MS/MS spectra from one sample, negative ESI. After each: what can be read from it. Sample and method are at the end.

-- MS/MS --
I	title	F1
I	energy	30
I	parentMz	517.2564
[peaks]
#1 167.0106/4
#2 281.2493/100 [C18H33O2-]
#3 449.2667/5 [C22H42O7P- loss of CHNaO2]
ID: Best ion formula, uncertain: C23H43NaO9P-. Another ion of the same compound would help confirm this. Eluted at 8.9 min.

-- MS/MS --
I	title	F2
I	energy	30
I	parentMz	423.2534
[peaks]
#1 167.0109/4
#2 255.2329/100 [C16H31O2- loss of C4H9O5P]
ID: Tentatively CCCCCCCCCCCCCCCC(=O)OCC(O)COP(=O)(O)OC or a related isomer (C20H41O7P, [M-H]-). Class: Glycerophospholipids. Eluted at 9.0 min.
Structure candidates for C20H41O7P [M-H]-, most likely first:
0.55 CCCCCCCCCCCCCCCC(=O)OCC(O)COP(=O)(O)OC
0.04 CCCCCCCCCCCCCCCC(=O)OC(CO)COP(=O)(O)OC (in silico)
0.04 (2-methoxy-3-phosphonooxypropyl) hexadecanoate, CCCCCCCCCCCCCCCC(=O)OCC(COP(=O)(O)O)OC
0.37 not listed

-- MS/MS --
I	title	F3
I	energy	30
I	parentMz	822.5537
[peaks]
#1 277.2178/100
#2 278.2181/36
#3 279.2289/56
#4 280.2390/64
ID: Ion formula C43H81ClNO11-; adduct and structure open. Another ion of the same compound would help confirm this. Eluted at 8.9 min.

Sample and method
Sample origin: Ipomoea batatas
Instrument: Shimadzu LCMS-9030
Method: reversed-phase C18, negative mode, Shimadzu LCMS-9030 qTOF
Strain: Bellevue
Material: leaves
Extract: 80% methanol
This injection: sample source: leaves Biological Replication; chromatography: Reversed phase; Shim pack Velox C18 (100 x 2.1 mm, 2.7 um)
Dataset: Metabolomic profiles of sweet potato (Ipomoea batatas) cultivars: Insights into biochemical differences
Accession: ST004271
